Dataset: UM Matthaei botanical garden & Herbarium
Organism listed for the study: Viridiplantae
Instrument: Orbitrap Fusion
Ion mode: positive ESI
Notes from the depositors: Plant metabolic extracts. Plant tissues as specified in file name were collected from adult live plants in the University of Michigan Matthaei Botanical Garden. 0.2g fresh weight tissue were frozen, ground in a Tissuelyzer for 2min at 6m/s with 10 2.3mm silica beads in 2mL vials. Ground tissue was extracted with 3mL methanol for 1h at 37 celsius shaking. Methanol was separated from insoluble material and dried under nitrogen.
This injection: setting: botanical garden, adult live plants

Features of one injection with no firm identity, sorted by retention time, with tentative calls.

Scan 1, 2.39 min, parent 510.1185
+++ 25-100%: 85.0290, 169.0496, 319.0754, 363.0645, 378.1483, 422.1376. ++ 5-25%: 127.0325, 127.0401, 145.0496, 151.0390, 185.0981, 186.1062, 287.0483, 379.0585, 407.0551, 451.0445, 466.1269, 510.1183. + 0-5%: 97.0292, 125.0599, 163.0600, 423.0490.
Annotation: Fragments with one fitting formula: 169.0496 C8H9O4+, 151.0390 C8H7O3+, 145.0496 C6H9O4+, 85.0290 C4H5O2+.

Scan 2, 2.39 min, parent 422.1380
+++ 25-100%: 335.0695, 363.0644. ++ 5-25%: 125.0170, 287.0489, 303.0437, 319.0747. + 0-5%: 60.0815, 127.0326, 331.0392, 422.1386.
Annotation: Precursor loses C3H9N to 363.0644. Formula candidates: C19H24N3O6S+ (90% of fragment height). Top candidate: [M+H]+ of C19H23N3O6S. Assuming C19H24N3O6S+: fragments: 363.0644 C16H15N2O6S+, 335.0695 C15H15N2O5S+, 319.0747 C15H15N2O4S+, 303.0437 C14H11N2O4S+, 287.0489 C14H11N2O3S+, 125.0170 C5H5N2S+.

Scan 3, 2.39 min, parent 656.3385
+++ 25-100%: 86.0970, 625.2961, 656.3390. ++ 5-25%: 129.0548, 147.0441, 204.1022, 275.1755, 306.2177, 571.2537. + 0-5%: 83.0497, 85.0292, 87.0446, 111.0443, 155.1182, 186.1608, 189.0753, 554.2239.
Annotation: Precursor loses CH5N to 625.2961. Fragments with one fitting formula: 129.0548 C6H9O3+, 86.0970 C5H12N+.

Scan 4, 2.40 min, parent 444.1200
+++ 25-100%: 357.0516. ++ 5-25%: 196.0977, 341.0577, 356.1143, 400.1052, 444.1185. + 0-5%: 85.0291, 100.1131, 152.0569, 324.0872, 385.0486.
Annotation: No annotation.

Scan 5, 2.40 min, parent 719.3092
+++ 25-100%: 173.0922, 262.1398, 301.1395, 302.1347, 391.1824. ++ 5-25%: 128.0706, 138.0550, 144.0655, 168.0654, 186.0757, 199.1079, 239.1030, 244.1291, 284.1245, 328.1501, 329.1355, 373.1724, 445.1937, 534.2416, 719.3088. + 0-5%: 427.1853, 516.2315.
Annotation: Likely formula C29H46N6O15 ([M+H]+, ion C29H47N6O15+). Class: Carboxylic acids and derivatives.
Structure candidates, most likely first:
6% CC(=O)NC1C(O)OC(CO)C(O)C1OC(C)C(=O)NC(C)C(=O)NC(CCC(=O)NC(CCCC(N)C(=O)O)C(=O)NC(C)C(=O)O)C(=O)O as [M+H-H2O]+
6% CC(=O)NC1C2OCC(O2)C(O)C1OC(C)C(=O)NC(C)C(=O)NC(CCC(=O)NC(CCCC(N)C(=O)O)C(=O)NC(C)C(=O)O)C(=O)O as [M+H]+ (in silico)
3% CC(=O)NC1C2OCC(O2)C(O)C1OC(C)C(=O)NC(C)C(=O)NC(CCC(=O)O)C(=O)NC(CCCC(N)C(=O)O)C(=O)NC(C)C(=O)O as [M+H]+
85% other
Peak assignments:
128.0706: C6H10NO2+
138.0550: C7H8NO2+
144.0655: C6H10NO3+
168.0654: C8H10NO3+
173.0922: C7H13N2O3+
186.0757: C8H12NO4+
199.1079: C9H15N2O3+
239.1030: C11H15N2O4+
244.1291: C10H18N3O4+
262.1398: C10H20N3O5+
284.1245: C12H18N3O5+
301.1395: C13H21N2O6+
302.1347: C12H20N3O6+
328.1501: C14H22N3O6+
373.1724: C15H25N4O7+
445.1937: C18H29N4O9+
516.2315: C21H34N5O10+
719.3088: precursor

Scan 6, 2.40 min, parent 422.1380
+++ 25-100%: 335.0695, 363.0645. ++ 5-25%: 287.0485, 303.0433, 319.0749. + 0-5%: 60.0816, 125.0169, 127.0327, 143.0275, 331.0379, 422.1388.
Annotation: Precursor loses C3H9N to 363.0645. Formula candidates: C19H24N3O6S+ (90% of fragment height). Top candidate: [M+H]+ of C19H23N3O6S. Assuming C19H24N3O6S+: main product ions: 363.0645 C16H15N2O6S+, 335.0695 C15H15N2O5S+, 319.0749 C15H15N2O4S+, 303.0433 C14H11N2O4S+, 287.0485 C14H11N2O3S+, 125.0169 C5H5N2S+.

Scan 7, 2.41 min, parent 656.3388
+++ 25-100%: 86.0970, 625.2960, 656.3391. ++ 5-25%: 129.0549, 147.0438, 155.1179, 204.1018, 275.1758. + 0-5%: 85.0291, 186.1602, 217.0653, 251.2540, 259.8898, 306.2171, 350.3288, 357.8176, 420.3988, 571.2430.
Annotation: Fragments with one fitting formula: 155.1179 C8H15N2O+, 129.0549 C6H9O3+, 86.0970 C5H12N+. Formula candidates: C31H50N3O12+ (75% of fragment height).

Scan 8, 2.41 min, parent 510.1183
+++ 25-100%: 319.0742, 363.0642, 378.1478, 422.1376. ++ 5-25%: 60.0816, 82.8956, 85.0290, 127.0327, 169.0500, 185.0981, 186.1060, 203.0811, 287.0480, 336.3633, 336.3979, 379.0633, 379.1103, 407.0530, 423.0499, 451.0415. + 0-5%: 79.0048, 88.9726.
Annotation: Fragments with one fitting formula: 169.0500 C8H9O4+, 85.0290 C4H5O2+.

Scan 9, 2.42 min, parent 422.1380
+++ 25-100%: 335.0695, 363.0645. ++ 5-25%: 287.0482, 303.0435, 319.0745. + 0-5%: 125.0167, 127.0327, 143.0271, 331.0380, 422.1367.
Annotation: Precursor loses C3H9N to 363.0645. Formula candidates: C19H24N3O6S+ (86% of fragment height). Top candidate: [M+H]+ of C19H23N3O6S. Assuming C19H24N3O6S+: fragment formulas: 363.0645 C16H15N2O6S+, 335.0695 C15H15N2O5S+, 319.0745 C15H15N2O4S+, 303.0435 C14H11N2O4S+, 287.0482 C14H11N2O3S+, 125.0167 C5H5N2S+.

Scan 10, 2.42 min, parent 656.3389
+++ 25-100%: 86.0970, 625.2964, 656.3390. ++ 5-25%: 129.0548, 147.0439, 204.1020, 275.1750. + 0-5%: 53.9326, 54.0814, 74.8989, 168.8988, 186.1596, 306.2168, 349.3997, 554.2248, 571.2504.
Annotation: Precursor loses CH5N to 625.2964. Fragments with one fitting formula: 129.0548 C6H9O3+, 86.0970 C5H12N+.

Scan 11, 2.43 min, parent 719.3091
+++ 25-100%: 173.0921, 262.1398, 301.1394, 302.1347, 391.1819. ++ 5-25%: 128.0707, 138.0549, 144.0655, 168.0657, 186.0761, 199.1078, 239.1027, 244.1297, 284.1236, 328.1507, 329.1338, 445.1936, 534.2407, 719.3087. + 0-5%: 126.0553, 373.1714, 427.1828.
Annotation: Likely formula C29H46N6O15 ([M+H]+, ion C29H47N6O15+). Class: Carboxylic acids and derivatives.
Structure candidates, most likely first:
6% CC(=O)NC1C(O)OC(CO)C(O)C1OC(C)C(=O)NC(C)C(=O)NC(CCC(=O)NC(CCCC(N)C(=O)O)C(=O)NC(C)C(=O)O)C(=O)O as [M+H-H2O]+
6% CC(=O)NC1C2OCC(O2)C(O)C1OC(C)C(=O)NC(C)C(=O)NC(CCC(=O)NC(CCCC(N)C(=O)O)C(=O)NC(C)C(=O)O)C(=O)O as [M+H]+ (in silico)
3% CC(=O)NC1C2OCC(O2)C(O)C1OC(C)C(=O)NC(C)C(=O)NC(CCC(=O)O)C(=O)NC(CCCC(N)C(=O)O)C(=O)NC(C)C(=O)O as [M+H]+
85% other
Peak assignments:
128.0707: C6H10NO2+
138.0549: C7H8NO2+
144.0655: C6H10NO3+
168.0657: C8H10NO3+
173.0921: C7H13N2O3+
186.0761: C8H12NO4+
199.1078: C9H15N2O3+
239.1027: C11H15N2O4+
244.1297: C10H18N3O4+
262.1398: C10H20N3O5+
301.1394: C13H21N2O6+
302.1347: C12H20N3O6+
328.1507: C14H22N3O6+
719.3087: precursor

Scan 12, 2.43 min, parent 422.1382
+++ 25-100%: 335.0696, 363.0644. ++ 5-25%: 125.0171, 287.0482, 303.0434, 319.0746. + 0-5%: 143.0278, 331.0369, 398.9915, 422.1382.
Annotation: Precursor loses C3H9N to 363.0644. Formula candidates: C19H24N3O6S+ (82% of fragment height). Top candidate: [M+H]+ of C19H23N3O6S. Assuming C19H24N3O6S+: assigned ions: 363.0644 C16H15N2O6S+, 335.0696 C15H15N2O5S+, 319.0746 C15H15N2O4S+, 303.0434 C14H11N2O4S+, 287.0482 C14H11N2O3S+, 125.0171 C5H5N2S+.

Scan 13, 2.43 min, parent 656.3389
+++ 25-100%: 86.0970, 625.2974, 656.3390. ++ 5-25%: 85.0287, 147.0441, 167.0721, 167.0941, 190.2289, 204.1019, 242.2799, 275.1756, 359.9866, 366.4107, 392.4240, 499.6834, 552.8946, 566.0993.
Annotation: Precursor loses CH5N to 625.2974. Fragments with one fitting formula: 86.0970 C5H12N+, 85.0287 C4H5O2+.

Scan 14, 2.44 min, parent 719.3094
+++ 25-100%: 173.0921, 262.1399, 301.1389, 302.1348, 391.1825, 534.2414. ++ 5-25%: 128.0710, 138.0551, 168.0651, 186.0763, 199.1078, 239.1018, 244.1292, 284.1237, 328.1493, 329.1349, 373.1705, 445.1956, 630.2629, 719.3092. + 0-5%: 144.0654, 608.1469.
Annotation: Likely formula C29H46N6O15 ([M+H]+, ion C29H47N6O15+). Class: Carboxylic acids and derivatives.
Structure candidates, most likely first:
6% CC(=O)NC1C(O)OC(CO)C(O)C1OC(C)C(=O)NC(C)C(=O)NC(CCC(=O)NC(CCCC(N)C(=O)O)C(=O)NC(C)C(=O)O)C(=O)O as [M+H-H2O]+
6% CC(=O)NC1C2OCC(O2)C(O)C1OC(C)C(=O)NC(C)C(=O)NC(CCC(=O)NC(CCCC(N)C(=O)O)C(=O)NC(C)C(=O)O)C(=O)O as [M+H]+ (in silico)
3% CC(=O)NC1C2OCC(O2)C(O)C1OC(C)C(=O)NC(C)C(=O)NC(CCC(=O)O)C(=O)NC(CCCC(N)C(=O)O)C(=O)NC(C)C(=O)O as [M+H]+
85% other
Peak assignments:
128.0710: C6H10NO2+
138.0551: C7H8NO2+
144.0654: C6H10NO3+
168.0651: C8H10NO3+
173.0921: C7H13N2O3+
186.0763: C8H12NO4+
199.1078: C9H15N2O3+
239.1018: C9H13N5O3+•
244.1292: C10H18N3O4+
262.1399: C10H20N3O5+
284.1237: C12H18N3O5+
302.1348: C12H20N3O6+
329.1349: C14H21N2O7+
630.2629: C26H40N5O13+ (C3H7NO2 lost)
719.3092: precursor

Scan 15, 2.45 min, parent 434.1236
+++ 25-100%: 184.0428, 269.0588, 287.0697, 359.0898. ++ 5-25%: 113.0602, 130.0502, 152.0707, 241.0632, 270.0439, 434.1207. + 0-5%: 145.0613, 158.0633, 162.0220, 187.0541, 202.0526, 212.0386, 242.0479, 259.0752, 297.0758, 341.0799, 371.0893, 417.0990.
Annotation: Fragments with one fitting formula: 152.0707 C8H10NO2+, 130.0502 C5H8NO3+, 113.0602 C6H9O2+.

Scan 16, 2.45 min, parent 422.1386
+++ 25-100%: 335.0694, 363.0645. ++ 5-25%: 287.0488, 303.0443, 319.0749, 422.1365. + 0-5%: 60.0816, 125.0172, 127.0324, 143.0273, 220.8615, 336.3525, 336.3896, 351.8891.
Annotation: Precursor loses C3H9N to 363.0645. Formula candidates: C19H24N3O6S+ (77% of fragment height).

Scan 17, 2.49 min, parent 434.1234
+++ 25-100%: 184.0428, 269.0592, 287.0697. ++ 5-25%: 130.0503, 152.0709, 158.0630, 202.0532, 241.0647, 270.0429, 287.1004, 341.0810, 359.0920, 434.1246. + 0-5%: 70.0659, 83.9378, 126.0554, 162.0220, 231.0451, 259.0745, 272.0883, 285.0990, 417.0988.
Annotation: Precursor loses C2H5NO2 to 359.0920. Fragments with one fitting formula: 152.0709 C8H10NO2+, 130.0503 C5H8NO3+. Formula candidates: C16H24N3O9S+ (88% of fragment height).

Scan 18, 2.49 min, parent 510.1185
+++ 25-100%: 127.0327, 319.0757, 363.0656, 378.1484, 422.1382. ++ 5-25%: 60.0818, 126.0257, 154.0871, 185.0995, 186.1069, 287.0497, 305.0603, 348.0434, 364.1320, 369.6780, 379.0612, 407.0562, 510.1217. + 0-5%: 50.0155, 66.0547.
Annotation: No annotation.

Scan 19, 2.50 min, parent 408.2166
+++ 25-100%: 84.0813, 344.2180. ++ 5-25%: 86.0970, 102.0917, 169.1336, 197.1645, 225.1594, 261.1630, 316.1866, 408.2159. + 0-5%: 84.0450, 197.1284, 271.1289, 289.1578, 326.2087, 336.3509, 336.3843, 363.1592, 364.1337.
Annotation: Fragments with one fitting formula: 169.1336 C9H17N2O+, 102.0917 C5H12NO+, 86.0970 C5H12N+, 84.0813 C5H10N+. Formula candidates: C17H34N3O6S+ (77% of fragment height).

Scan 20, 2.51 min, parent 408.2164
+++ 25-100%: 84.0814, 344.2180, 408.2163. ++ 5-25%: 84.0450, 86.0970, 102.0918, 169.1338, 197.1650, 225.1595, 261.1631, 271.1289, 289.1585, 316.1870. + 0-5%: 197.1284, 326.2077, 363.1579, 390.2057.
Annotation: Fragments with one fitting formula: 169.1338 C9H17N2O+, 102.0918 C5H12NO+, 86.0970 C5H12N+, 84.0814 C5H10N+, 84.0450 C4H6NO+. Formula candidates: C17H34N3O6S+ (100% of fragment height).

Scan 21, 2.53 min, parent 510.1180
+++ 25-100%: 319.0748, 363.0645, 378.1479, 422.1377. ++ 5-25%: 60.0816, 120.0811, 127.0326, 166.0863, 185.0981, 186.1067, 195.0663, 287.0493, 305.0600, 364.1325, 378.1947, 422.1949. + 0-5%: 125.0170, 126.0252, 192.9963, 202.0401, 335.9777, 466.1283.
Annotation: Fragments with one fitting formula: 120.0811 C8H10N+. Formula candidates: C21H24N3O10S+ (86% of fragment height).

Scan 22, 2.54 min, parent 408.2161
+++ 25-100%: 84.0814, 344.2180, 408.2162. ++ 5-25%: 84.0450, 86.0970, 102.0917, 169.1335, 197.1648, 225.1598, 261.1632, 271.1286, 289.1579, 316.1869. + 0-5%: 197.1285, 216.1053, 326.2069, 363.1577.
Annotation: Fragments with one fitting formula: 169.1335 C9H17N2O+, 102.0917 C5H12NO+, 86.0970 C5H12N+, 84.0814 C5H10N+, 84.0450 C4H6NO+. Formula candidates: C17H34N3O6S+ (92% of fragment height).
